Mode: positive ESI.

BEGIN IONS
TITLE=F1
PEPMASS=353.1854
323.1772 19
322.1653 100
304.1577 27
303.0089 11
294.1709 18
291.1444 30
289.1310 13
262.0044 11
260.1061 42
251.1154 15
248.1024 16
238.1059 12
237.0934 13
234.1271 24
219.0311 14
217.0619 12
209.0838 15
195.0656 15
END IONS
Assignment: Ion C21H25N2O3+, likely [M+H]+ of C21H24N2O3; structure open. tR 3.2 min.

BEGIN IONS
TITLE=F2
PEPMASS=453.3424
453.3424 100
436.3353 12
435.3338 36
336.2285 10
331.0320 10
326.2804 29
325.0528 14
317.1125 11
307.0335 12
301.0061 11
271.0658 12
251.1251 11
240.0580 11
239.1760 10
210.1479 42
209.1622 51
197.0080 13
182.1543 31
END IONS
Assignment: Composition C24H45N4O4+; not identified further. A better scan would help confirm this. tR 3.3 min.

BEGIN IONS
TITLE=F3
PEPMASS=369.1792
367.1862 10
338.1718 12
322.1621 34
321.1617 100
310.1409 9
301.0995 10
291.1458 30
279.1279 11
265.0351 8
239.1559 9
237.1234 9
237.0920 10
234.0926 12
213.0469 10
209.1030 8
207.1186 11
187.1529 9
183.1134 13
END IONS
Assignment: Composition C21H25N2O4+; not identified further. A better scan would help confirm this. tR 3.4 min.

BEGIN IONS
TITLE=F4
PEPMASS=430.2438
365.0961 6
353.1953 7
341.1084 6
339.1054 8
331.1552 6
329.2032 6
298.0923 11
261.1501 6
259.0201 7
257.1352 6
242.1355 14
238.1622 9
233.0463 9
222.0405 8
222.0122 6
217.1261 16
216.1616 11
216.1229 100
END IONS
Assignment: Tentative composition C21H36NO8+. A better scan would help confirm this. tR 3.4 min.
Fragment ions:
  353.1953: C19H29O6+ (loss of C2H7NO2)
  331.1552: C19H23O5+ (loss of C2H13NO3)
  222.0405: C10H8NO5+
  216.1229: C10H18NO4+

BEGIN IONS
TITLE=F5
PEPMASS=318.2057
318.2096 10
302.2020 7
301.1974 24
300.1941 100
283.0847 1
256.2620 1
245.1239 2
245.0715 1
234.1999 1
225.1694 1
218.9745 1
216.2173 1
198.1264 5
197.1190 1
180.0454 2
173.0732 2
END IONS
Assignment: Composition C19H28NO3+; not identified further. A better scan would help confirm this. tR 3.5 min.
Fragment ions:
  318.2096: C19H28NO3+ (precursor)
  300.1941: C19H26NO2+ (loss of H2O)

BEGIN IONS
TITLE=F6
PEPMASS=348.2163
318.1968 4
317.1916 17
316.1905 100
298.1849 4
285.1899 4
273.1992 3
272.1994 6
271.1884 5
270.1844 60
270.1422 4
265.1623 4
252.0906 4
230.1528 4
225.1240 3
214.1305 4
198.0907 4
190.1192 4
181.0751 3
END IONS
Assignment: Ion C20H30NO4+, likely [M+H]+ of C20H29NO4; structure open. tR 3.6 min.
Fragment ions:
  316.1905: C19H26NO3+ (loss of CH4O)
  272.1994: C18H26NO+ (loss of C2H4O3)
  270.1844: C18H24NO+ (loss of C2H6O3)

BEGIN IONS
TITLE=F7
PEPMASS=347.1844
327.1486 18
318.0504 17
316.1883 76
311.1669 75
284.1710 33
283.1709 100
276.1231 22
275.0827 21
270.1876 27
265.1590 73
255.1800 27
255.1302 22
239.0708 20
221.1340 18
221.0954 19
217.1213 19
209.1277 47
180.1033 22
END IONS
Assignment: Composition C20H27O5+; not identified further. Much of the strong signal is not assigned to this ion. tR 3.7 min.

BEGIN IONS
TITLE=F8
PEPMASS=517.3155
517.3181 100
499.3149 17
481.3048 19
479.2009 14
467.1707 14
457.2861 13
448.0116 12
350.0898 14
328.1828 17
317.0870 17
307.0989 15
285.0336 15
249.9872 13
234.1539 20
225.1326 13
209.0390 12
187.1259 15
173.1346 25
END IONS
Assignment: Tentative composition C30H45O7+. Much of the strong signal is not assigned to this ion. tR 3.8 min.

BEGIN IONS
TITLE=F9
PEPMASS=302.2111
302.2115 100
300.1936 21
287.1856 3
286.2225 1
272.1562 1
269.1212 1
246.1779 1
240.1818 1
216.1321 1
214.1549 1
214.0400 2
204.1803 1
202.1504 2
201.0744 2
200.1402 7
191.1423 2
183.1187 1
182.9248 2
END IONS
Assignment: Tentative composition C19H28NO2+. A better scan would help confirm this. tR 3.9 min.

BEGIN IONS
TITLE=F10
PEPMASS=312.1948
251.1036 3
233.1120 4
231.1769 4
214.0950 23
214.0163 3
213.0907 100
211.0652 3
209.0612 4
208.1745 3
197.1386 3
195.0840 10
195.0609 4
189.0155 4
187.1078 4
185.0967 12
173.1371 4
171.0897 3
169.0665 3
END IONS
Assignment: Tentative composition C20H26NO2+. A better scan would help confirm this. tR 3.9 min.
Fragment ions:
  213.0907: C14H13O2+ (loss of C6H13N)
  185.0967: C13H13O+

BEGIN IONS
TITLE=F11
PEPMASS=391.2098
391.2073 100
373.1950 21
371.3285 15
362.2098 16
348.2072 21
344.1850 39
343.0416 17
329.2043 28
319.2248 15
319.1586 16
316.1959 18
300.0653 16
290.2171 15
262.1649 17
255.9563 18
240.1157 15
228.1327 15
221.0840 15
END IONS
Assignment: Tentative composition C20H32NaO6+. A better scan would help confirm this. Much of the strong signal is not assigned to this ion. tR 4.0 min.

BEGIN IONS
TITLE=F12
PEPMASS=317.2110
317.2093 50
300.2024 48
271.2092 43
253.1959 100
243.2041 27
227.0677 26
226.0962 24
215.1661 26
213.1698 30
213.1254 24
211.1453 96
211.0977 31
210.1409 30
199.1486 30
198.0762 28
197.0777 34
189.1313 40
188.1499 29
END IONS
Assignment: Composition C20H29O3+; not identified further. tR 4.1 min.

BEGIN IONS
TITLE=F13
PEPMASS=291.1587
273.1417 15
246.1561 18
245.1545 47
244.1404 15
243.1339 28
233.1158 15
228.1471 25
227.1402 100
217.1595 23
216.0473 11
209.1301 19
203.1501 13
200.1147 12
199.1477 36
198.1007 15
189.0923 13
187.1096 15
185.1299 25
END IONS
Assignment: Composition C17H23O4+; not identified further. Much of the strong signal is not assigned to this ion. tR 4.2 min.

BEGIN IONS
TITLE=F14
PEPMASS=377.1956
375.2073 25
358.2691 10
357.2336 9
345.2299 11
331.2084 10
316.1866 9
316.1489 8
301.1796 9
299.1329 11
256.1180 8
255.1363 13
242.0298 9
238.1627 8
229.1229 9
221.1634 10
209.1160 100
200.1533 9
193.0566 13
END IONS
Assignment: Ion C21H29O6+, likely [M+H]+ of C21H28O6; structure open. tR 4.3 min.
Fragment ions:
  301.1796: C19H25O3+ (loss of C2H4O3)
  229.1229: C15H17O2+
  209.1160: C12H17O3+
Structure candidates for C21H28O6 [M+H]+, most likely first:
  Bisphenol A bis(2,3-dihydroxypropyl) ether, CC(C)(c1ccc(OCC(O)CO)cc1)c1ccc(OCC(O)CO)cc1 (31%)
  COc1ccc(C(C)(C)c2ccc(OC)c(OC)c2OC)c(OC)c1OC (4%)
  other (65%)

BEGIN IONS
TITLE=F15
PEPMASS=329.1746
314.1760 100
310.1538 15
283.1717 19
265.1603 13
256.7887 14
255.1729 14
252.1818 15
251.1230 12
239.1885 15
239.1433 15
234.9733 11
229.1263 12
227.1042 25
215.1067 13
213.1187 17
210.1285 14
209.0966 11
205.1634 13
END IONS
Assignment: Tentative composition C20H25O4+. Much of the strong signal is not assigned to this ion. tR 4.3 min.

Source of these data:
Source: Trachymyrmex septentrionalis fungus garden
Acquired on: maXis
Method: C18 reversed phase, ESI, maXis Q-TOF
Material: fungus garden
Extract: dichloromethane/methanol
Data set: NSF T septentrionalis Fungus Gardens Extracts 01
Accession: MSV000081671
